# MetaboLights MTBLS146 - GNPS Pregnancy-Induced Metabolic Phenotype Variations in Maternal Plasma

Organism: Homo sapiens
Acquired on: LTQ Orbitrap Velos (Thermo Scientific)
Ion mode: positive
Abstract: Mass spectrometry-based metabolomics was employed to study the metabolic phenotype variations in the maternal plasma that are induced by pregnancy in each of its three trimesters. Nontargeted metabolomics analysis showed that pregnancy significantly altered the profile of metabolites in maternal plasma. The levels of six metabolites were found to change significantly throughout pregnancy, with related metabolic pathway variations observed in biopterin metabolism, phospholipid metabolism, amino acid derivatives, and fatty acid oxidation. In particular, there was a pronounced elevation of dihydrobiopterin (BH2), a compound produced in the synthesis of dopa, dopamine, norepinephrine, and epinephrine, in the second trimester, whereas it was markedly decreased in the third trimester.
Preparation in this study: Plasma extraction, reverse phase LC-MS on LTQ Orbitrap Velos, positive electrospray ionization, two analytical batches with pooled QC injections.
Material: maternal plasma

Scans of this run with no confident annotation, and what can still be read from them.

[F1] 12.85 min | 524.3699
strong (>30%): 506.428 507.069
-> Ion formula probably C26H55NO7P+. A better scan would help confirm this. Some main peaks are unassigned, so the spectrum may be mixed.

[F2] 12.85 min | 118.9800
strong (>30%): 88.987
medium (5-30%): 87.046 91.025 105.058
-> Likely inorganic or metal-containing ion. A better scan would help confirm this.

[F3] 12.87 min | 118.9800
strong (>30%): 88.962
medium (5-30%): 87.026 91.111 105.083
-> Likely inorganic or metal-containing ion. A better scan would help confirm this.

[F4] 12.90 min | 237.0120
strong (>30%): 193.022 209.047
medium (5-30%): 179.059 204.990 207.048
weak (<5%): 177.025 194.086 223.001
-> Likely inorganic or metal-containing ion. A better scan would help confirm this.

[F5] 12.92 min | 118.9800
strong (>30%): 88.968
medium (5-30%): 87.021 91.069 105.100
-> Likely inorganic or metal-containing ion. A better scan would help confirm this.

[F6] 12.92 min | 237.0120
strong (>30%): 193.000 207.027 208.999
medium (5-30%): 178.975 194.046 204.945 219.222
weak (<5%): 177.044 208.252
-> Likely inorganic or metal-containing ion. A better scan would help confirm this.

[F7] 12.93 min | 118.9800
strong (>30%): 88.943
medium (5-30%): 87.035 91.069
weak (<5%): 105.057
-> Likely inorganic or metal-containing ion. A better scan would help confirm this.

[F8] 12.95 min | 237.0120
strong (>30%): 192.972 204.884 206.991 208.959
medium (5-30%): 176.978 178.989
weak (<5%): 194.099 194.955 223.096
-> Likely inorganic or metal-containing ion. A better scan would help confirm this.

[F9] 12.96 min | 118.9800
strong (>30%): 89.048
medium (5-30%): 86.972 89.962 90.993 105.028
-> Likely inorganic or metal-containing ion. A better scan would help confirm this.

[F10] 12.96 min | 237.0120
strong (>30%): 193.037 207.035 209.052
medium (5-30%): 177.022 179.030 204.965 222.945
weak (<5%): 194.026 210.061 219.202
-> Likely inorganic or metal-containing ion. A better scan would help confirm this.

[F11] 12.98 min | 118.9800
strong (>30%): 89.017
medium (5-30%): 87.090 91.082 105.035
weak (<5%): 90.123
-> Likely inorganic or metal-containing ion. A better scan would help confirm this.

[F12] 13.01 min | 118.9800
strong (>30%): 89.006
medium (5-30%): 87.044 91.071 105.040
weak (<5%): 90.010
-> Likely inorganic or metal-containing ion. A better scan would help confirm this.

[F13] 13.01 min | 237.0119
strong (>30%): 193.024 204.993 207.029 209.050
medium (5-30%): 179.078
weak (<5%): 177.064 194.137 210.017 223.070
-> Likely inorganic or metal-containing ion. A better scan would help confirm this.

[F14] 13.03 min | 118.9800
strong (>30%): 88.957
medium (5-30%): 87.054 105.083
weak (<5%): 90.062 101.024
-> Likely inorganic or metal-containing ion. A better scan would help confirm this.

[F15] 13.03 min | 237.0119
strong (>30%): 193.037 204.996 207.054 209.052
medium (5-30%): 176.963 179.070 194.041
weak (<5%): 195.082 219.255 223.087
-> Likely inorganic or metal-containing ion. A better scan would help confirm this.

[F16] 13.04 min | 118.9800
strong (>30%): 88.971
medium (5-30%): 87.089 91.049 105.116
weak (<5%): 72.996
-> Likely inorganic or metal-containing ion. A better scan would help confirm this.

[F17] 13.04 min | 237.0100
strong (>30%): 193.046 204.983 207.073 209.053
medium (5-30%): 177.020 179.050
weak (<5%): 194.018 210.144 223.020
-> Likely inorganic or metal-containing ion. A better scan would help confirm this.

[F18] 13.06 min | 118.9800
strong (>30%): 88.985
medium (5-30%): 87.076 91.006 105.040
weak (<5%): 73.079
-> Likely inorganic or metal-containing ion. A better scan would help confirm this.

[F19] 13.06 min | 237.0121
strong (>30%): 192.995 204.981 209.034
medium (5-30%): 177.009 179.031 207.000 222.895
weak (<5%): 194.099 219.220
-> Likely inorganic or metal-containing ion. A better scan would help confirm this.

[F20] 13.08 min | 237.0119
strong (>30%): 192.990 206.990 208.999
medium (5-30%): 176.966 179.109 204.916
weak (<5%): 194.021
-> Likely inorganic or metal-containing ion. A better scan would help confirm this.

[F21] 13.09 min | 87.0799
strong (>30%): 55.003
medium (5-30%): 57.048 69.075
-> Ion formula probably C5H11O+. A better scan would help confirm this. Some main peaks are unassigned, so the spectrum may be mixed.

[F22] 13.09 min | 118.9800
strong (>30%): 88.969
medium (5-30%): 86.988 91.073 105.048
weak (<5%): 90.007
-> Likely inorganic or metal-containing ion. A better scan would help confirm this.

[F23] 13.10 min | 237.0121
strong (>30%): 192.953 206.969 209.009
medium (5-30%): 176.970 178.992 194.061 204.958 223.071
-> Likely inorganic or metal-containing ion. A better scan would help confirm this.

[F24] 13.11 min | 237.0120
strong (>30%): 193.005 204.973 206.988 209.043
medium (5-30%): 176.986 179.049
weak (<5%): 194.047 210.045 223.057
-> Likely inorganic or metal-containing ion. A better scan would help confirm this.

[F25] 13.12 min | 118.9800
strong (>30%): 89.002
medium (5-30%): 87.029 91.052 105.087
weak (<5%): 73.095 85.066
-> Likely inorganic or metal-containing ion. A better scan would help confirm this.
